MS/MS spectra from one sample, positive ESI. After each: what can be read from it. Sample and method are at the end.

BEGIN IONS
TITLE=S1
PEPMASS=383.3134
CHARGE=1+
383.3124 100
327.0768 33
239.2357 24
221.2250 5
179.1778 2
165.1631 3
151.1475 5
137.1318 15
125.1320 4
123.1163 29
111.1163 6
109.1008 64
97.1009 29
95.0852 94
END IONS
Best ion formula, uncertain: C23H43O4+. Observed at 63.3 min.
Peak formulas, by exact mass: 95.0852 C7H11+ | 97.1009 C7H13+ | 109.1008 C8H13+ | 111.1163 C8H15+ | 123.1163 C9H15+ | 125.1320 C9H17+ | 137.1318 C10H17+ | 151.1475 C11H19+ | 221.2250 C16H29+ | 239.2357 C16H31O+ | 383.3124 precursor

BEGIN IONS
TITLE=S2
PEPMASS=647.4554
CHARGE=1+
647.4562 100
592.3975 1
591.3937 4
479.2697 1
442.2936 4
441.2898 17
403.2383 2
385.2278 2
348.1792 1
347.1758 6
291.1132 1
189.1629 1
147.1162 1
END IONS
[M+H]+ of C42H63O3P; a weak lead is Irgafos 168, CC(C)(C)c1ccc(OP(Oc2ccc(C(C)(C)C)cc2C(C)(C)C)Oc2ccc(C(C)(C)C)cc2C(C)(C)C)c(C(C)(C)C)c1 or something close to it. Likely class: Benzene and substituted derivatives. (p = 0.50). Observed at 63.5 min.
Possible structures for C42H63O3P [M+H]+ (probability): Irgafos 168, CC(C)(C)c1ccc(OP(Oc2ccc(C(C)(C)C)cc2C(C)(C)C)Oc2ccc(C(C)(C)C)cc2C(C)(C)C)c(C(C)(C)C)c1: 38% | tris(3,5-ditert-butylphenyl) phosphite, CC(C)(C)c1cc(OP(Oc2cc(C(C)(C)C)cc(C(C)(C)C)c2)Oc2cc(C(C)(C)C)cc(C(C)(C)C)c2)cc(C(C)(C)C)c1: 3% | something else: 59%
Peak formulas, by exact mass: 147.1162 C11H15+ | 189.1629 C14H21+ | 291.1132 C16H20O3P+ | 347.1758 C20H28O3P+ | 403.2383 C24H36O3P+ | 591.3937 C38H56O3P+ (loss of C4H8) | 647.4562 precursor

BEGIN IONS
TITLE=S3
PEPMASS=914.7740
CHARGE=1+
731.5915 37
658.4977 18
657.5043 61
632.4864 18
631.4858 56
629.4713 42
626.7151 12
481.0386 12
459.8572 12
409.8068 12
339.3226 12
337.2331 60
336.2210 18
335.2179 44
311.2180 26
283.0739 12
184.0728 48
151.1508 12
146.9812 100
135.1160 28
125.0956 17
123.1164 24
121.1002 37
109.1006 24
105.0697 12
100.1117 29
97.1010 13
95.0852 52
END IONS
Small ions: 135.1160 C10H15+, 125.0956 C8H13O+, 123.1164 C9H15+, 121.1002 C9H13+, 109.1006 C8H13+, 105.0697 C8H9+, 100.1117 C6H14N+, 97.1010 C7H13+, 95.0852 C7H11+. Formula: undetermined. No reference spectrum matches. Observed at 64.0 min.

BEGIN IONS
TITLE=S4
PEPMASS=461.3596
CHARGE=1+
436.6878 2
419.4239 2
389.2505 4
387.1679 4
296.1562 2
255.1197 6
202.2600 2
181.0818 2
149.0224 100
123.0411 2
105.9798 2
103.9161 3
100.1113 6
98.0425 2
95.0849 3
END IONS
Ion C29H49O4+, likely [M+H]+ of C29H48O4; structure open. (p = 0.91). Observed at 64.2 min.
Possible structures for C29H48O4 [M+H]+ (probability): 1-O-decyl 2-O-undecyl benzene-1,2-dicarboxylate, CCCCCCCCCCCOC(=O)c1ccccc1C(=O)OCCCCCCCCCC: 16% | 2-henicosoxycarbonylbenzoic acid, CCCCCCCCCCCCCCCCCCCCCOC(=O)c1ccccc1C(=O)O: 10% | 2-O-heptan-2-yl 1-O-tetradecyl benzene-1,2-dicarboxylate, CCCCCCCCCCCCCCOC(=O)c1ccccc1C(=O)OC(C)CCCCC: 3% | something else: 71%
Peak formulas, by exact mass: 149.0224 C8H5O3+

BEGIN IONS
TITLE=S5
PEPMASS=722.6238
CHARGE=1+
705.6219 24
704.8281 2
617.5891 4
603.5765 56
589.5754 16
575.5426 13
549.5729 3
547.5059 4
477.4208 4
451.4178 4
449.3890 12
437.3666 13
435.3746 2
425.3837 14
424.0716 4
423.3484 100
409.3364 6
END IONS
The ion is C44H84NO6+. A better scan would help confirm this. Observed at 64.3 min.

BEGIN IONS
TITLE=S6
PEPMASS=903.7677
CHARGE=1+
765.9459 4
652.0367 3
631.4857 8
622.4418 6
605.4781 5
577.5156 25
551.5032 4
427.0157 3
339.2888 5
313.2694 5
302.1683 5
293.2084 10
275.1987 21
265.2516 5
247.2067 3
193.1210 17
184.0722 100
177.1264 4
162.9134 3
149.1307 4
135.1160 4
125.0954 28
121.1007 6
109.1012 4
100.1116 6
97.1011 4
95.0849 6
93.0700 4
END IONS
Small ions: 121.1007 C9H13+, 100.1116 C6H14N+, 95.0849 C7H11+. Formula: undetermined. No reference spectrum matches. Observed at 64.5 min.

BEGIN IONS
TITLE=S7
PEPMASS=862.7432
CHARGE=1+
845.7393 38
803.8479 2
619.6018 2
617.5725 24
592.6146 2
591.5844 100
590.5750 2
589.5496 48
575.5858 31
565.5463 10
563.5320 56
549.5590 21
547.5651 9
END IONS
Best ion formula, uncertain: C53H100NO7+. A better scan would help confirm this. Observed at 64.8 min.

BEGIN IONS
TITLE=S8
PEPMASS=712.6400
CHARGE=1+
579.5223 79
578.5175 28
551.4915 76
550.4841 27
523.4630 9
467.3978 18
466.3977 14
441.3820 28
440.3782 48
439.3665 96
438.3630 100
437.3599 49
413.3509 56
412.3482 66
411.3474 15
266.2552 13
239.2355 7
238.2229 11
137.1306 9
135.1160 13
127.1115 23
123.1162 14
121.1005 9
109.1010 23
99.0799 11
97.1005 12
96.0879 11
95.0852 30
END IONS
Best ion formula, uncertain: C43H86NO6+. A better scan would help confirm this. Observed at 64.8 min.

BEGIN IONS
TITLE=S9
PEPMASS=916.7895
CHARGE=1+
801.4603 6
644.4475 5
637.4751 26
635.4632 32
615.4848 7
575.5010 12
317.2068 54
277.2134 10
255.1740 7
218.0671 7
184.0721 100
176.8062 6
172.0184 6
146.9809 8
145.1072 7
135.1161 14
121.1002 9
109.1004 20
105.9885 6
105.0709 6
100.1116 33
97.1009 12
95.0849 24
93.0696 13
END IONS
Small ions: 145.1072 C5H13N4O+, 135.1161 C10H15+, 121.1002 C9H13+, 109.1004 C8H13+, 100.1116 C6H14N+, 97.1009 C7H13+, 95.0849 C7H11+, 93.0696 C7H9+. Formula: undetermined. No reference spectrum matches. Observed at 64.9 min.

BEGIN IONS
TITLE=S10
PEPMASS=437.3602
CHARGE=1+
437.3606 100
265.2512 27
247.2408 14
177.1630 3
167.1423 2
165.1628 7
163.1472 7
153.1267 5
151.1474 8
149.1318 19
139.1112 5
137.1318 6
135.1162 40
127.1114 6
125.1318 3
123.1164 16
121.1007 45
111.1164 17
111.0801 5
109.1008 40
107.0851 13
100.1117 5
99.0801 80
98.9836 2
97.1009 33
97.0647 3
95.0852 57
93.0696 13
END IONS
Best ion formula, uncertain: C27H49O4+. Observed at 65.0 min.
Peak formulas, by exact mass: 93.0696 C7H9+ | 95.0852 C7H11+ | 97.1009 C7H13+ | 99.0801 C6H11O+ | 107.0851 C8H11+ | 109.1008 C8H13+ | 111.0801 C7H11O+ | 111.1164 C8H15+ | 121.1007 C9H13+ | 123.1164 C9H15+ | 127.1114 C8H15O+ | 135.1162 C10H15+ | 137.1318 C10H17+ | 139.1112 C9H15O+ | 149.1318 C11H17+ | 151.1474 C11H19+ | 153.1267 C10H17O+ | 163.1472 C12H19+ | 165.1628 C12H21+ | 247.2408 C18H31+ | 265.2512 C18H33O+ | 437.3606 precursor

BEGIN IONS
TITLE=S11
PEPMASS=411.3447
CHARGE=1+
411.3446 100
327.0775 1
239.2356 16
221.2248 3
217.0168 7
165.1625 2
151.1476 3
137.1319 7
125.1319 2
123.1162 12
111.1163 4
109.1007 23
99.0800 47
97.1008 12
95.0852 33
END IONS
The ion is C25H47O4+. Likely class: Glycerolipids. (p = 0.97). Observed at 65.0 min.
Peak formulas, by exact mass: 95.0852 C7H11+ | 97.1008 C7H13+ | 99.0800 C6H11O+ | 109.1007 C8H13+ | 111.1163 C8H15+ | 123.1162 C9H15+ | 125.1319 C9H17+ | 137.1319 C10H17+ | 151.1476 C11H19+ | 221.2248 C16H29+ | 239.2356 C16H31O+ | 411.3446 precursor

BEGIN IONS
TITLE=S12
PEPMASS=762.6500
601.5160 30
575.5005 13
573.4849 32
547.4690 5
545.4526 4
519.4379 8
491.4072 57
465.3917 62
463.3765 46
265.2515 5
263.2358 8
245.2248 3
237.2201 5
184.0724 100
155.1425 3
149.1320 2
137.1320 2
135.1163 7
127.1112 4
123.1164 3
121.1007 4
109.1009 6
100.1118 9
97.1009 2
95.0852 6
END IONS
Small ions: 135.1163 C10H15+, 109.1009 C8H13+, 100.1118 C6H14N+, 95.0852 C7H11+. Formula: undetermined. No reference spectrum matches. Observed at 65.2 min.

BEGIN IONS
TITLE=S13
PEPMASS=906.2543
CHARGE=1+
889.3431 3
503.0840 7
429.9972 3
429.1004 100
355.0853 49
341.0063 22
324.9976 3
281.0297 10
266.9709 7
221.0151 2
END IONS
Reads as siloxane background ion. A better scan would help confirm this. (p = 0.93). Observed at 65.5 min.

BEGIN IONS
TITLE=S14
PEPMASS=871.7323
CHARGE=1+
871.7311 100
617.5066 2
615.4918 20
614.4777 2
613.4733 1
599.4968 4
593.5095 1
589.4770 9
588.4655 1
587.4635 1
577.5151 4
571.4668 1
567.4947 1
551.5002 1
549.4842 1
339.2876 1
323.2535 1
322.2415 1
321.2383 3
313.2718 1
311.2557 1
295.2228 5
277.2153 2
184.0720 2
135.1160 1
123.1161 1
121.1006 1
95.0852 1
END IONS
Best ion formula, uncertain: C53H100NaO7+. Observed at 65.6 min.
Peak formulas, by exact mass: 95.0852 C7H11+ | 121.1006 C9H13+ | 135.1160 C10H15+ | 184.0720 C9H12O4+• | 277.2153 C18H29O2+ | 295.2228 C16H32NaO3+ | 313.2718 C19H37O3+ | 321.2383 C18H34NaO3+ | 323.2535 C18H36NaO3+ | 339.2876 C21H39O3+ | 571.4668 C35H64NaO4+ | 587.4635 C35H64NaO5+ | 589.4770 C35H66NaO5+ | 599.4968 C37H68NaO4+ | 615.4918 C37H68NaO5+ | 617.5066 C37H70NaO5+ | 871.7311 precursor

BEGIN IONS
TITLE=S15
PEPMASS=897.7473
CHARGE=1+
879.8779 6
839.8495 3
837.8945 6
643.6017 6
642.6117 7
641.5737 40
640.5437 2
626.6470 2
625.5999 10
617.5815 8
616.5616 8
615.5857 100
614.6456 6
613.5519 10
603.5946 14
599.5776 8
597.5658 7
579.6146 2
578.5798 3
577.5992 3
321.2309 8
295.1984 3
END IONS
Best ion formula, uncertain: C55H102NaO7+. A better scan would help confirm this. Observed at 65.8 min.

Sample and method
Source: Mus musculus
MS platform: LTQ Orbitrap Velos
Preparation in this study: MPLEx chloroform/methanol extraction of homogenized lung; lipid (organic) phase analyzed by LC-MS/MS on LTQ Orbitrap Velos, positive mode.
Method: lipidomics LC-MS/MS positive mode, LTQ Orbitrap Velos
Material: lung
Time: 4 days
Treatment: mock infection (PBS)
Project: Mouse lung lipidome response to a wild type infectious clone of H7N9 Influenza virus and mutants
Tags: omics, lipidomics, H7N9
